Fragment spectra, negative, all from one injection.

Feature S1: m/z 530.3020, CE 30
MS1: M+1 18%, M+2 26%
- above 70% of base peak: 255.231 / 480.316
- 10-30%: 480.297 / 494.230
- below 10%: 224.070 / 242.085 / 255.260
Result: Tentative composition C24H50ClNO7P-. A better scan would help confirm this. RT = 156 s

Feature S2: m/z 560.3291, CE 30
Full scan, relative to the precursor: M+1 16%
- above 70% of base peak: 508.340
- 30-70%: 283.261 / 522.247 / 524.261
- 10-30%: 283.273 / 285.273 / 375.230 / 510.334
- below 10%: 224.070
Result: Tentative composition C26H54ClNO7P-. What was isolated is the M+2 isotope of that ion. RT = 157 s

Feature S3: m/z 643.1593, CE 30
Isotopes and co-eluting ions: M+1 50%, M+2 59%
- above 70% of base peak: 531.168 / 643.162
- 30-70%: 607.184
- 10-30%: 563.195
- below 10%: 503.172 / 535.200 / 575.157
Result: Mass differences fit HCl to 607.184, HPO3 to 563.195. RT = 158 s

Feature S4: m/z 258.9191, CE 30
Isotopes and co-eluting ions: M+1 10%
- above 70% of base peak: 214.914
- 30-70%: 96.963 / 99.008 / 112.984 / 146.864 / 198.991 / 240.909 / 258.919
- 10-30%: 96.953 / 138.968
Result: Reads as inorganic or metal-containing ion. A better scan would help confirm this. RT = 158 s

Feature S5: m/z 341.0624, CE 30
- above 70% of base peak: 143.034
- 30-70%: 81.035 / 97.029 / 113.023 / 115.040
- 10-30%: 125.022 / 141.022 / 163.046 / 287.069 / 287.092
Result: Fragments with one fitting formula: 115.040 C5H7O3-, 81.035 C5H5O-. RT = 159 s

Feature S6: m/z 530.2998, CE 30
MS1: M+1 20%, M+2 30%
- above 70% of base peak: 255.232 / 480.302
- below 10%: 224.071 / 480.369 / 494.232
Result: Composition C24H50ClNO7P-; not identified further. RT = 160 s

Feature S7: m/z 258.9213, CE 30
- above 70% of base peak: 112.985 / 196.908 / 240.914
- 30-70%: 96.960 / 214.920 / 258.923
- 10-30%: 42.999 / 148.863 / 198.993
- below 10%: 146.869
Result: Reads as inorganic or metal-containing ion. A better scan would help confirm this. RT = 163 s

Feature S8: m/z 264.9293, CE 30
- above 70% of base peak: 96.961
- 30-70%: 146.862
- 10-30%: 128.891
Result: Reads as inorganic or metal-containing ion. A better scan would help confirm this. The spectrum may be mixed. RT = 163 s

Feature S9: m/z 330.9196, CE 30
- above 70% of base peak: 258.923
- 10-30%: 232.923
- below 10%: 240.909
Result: Reads as metal adduct ion. RT = 164 s

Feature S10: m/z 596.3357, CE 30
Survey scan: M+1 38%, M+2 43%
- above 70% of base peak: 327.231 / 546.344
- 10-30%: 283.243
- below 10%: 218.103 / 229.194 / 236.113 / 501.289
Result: Tentative composition C32H51ClNO7-. RT = 164 s.
Peaks: 546.344 C31H48NO7- | 283.243 C21H31- | 218.103 C9H16NO5-

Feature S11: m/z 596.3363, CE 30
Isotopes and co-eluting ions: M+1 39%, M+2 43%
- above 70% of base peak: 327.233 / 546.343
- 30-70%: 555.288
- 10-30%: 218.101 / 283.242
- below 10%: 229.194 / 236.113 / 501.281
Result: [M+Cl]- of C32H51NO7; a weak lead is LDGCC 22:6, CCC=CCC=CCC=CCC=CCC=CCC=CCCC(=O)OCC(O)COC(OCC[N+](C)(C)C)C(=O)[O-] or something close to it. RT = 165 s.
Peaks: 546.343 C31H48NO7- | 327.233 C22H31O2- | 283.242 C21H31-

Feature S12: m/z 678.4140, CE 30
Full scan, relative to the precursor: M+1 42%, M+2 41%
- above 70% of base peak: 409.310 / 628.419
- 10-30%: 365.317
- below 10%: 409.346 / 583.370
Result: [M+Cl]- of C38H61NO7; a weak lead is CCC=CCC=CCC=CCC=CCC=CCC=CCC=CCCCCCC(=O)OCC(O)COC(OCC[N+](C)(C)C)C(=O)[O-] or something close to it. RT = 166 s.
Peaks: 628.419 C37H58NO7-

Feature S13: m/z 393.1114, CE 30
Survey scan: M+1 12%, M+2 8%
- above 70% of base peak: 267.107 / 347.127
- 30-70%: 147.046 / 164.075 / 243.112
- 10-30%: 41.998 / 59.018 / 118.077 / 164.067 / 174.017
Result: Tentative composition C21H17N2O6-. A better scan would help confirm this. RT = 166 s

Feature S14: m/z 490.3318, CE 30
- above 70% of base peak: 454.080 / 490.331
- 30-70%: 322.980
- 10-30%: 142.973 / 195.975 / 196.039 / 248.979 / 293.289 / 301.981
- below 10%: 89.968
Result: Tentative composition C25H49NO6P-. A better scan would help confirm this. Some main peaks are unassigned, so the spectrum may be mixed. RT = 166 s

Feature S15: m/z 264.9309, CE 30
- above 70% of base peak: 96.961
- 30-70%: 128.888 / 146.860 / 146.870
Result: Reads as inorganic or metal-containing ion. The spectrum may be mixed. RT = 167 s

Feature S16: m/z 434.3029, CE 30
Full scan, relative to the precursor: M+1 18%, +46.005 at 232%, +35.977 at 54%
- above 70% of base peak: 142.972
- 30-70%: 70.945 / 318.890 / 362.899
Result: Tentative composition C22H45NO5P-. Another ion of the same compound would help confirm this. Some main peaks are unassigned, so the spectrum may be mixed. RT = 167 s

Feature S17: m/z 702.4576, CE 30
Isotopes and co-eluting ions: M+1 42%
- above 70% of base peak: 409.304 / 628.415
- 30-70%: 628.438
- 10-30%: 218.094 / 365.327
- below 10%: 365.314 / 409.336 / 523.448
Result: Tentative composition C40H64NO9-. RT = 167 s

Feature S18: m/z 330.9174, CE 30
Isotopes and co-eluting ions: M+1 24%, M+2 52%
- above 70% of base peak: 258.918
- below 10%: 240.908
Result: Reads as metal adduct ion. RT = 168 s

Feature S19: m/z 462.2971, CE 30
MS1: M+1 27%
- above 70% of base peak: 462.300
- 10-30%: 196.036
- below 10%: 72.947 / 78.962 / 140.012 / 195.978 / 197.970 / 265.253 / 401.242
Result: Composition C23H45NO6P-; not identified further. A better scan would help confirm this. RT = 168 s

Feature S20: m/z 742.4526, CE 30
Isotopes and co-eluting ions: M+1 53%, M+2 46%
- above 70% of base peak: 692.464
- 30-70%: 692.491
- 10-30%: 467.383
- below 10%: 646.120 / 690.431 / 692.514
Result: A weak lead: LPC 32:6, C40H70NO7P, [M+Cl]-. RT = 169 s

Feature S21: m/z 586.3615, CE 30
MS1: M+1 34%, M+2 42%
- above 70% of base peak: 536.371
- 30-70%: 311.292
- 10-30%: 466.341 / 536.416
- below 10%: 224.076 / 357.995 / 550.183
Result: Probably LPC 20:0, C28H58NO7P, as [M+Cl]-. RT = 169 s

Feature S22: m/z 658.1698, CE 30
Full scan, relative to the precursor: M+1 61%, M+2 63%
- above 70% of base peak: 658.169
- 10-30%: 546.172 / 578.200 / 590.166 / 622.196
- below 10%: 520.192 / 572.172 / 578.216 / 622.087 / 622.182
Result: Mass differences fit HCl to 622.196, C3H2O3 to 572.172. RT = 170 s

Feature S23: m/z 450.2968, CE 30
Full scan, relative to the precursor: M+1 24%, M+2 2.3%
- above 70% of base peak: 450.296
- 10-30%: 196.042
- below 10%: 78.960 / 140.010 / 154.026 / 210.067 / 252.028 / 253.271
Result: Composition C22H45NO6P-; not identified further. A better scan would help confirm this. RT = 171 s

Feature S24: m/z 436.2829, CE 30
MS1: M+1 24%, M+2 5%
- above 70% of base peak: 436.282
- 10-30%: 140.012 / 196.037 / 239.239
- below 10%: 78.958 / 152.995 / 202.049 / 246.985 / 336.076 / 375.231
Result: Composition C21H43NO6P-; not identified further. Class: Glycerophospholipids. RT = 171 s.
Peaks: 436.282 precursor | 375.231 C19H36O5P- | 239.239 C16H31O- | 140.012 C2H7NO4P-

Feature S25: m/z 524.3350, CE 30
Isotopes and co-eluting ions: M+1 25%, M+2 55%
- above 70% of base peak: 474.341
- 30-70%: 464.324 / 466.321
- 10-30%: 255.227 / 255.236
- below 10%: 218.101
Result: Tentative composition C25H51NO8P-. RT = 171 s

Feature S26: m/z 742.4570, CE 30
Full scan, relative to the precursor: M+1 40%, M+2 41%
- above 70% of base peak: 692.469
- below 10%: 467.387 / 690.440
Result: Tentative composition C40H70ClNO7P-. RT = 171 s

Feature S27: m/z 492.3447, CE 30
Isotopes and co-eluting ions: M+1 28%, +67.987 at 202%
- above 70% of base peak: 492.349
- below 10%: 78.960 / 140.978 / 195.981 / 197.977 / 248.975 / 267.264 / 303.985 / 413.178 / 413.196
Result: Composition C25H51NO6P-; not identified further. A better scan would help confirm this. RT = 172 s

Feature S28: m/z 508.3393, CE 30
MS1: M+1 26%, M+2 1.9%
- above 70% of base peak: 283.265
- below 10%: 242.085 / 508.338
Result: A weak lead: LPE 20:0, C25H52NO7P, [M-H]-. A better scan would help confirm this. RT = 172 s.
Peaks: 508.338 precursor | 283.265 C18H35O2-

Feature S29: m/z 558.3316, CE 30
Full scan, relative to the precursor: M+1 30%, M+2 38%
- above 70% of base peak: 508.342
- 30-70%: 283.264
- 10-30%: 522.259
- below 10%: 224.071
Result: Tentative composition C26H54ClNO7P-. RT = 173 s

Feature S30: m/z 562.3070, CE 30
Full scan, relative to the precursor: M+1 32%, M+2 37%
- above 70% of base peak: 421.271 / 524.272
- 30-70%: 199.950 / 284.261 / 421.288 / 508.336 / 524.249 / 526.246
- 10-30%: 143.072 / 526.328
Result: Mass differences fit C2H8NO4P to 421.288. Fragments with one fitting formula: 143.072 C7H11O3-. RT = 173 s

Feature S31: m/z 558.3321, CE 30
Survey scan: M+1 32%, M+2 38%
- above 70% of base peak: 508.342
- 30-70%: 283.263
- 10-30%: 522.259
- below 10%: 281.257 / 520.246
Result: Tentative composition C26H54ClNO7P-. RT = 174 s

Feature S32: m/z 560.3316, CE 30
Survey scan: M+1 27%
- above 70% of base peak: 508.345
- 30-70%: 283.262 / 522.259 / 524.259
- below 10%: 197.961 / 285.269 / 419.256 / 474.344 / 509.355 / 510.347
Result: Tentative composition C26H54ClNO7P-. What was isolated is the M+2 isotope of that ion. RT = 174 s

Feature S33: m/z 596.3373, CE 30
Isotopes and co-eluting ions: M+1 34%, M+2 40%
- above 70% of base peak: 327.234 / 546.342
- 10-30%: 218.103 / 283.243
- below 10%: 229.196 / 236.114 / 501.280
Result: [M+Cl]- of C32H51NO7; a weak lead is LDGCC 22:6, CCC=CCC=CCC=CCC=CCC=CCC=CCCC(=O)OCC(O)COC(OCC[N+](C)(C)C)C(=O)[O-] or something close to it. RT = 174 s.
Peaks: 546.342 C31H48NO7- | 327.234 C22H31O2- | 283.243 C21H31- | 218.103 C9H16NO5-

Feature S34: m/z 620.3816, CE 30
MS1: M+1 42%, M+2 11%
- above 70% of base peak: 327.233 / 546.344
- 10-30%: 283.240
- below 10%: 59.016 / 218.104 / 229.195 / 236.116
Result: Unknown. RT = 174 s

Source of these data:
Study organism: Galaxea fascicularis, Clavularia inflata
Acquired on: ABI Sciex 6600 TripleTOF
Material: whole coral holobiont
Time: 72 h
Method: HILIC, negative mode
Treatment: control (27 °C)
Sample: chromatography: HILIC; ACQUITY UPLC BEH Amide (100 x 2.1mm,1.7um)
Study: Lineage-Specific Thermal Tolerance Mechanisms in Stony and Soft Corals: Insights from Photophysiology and Metabolomics
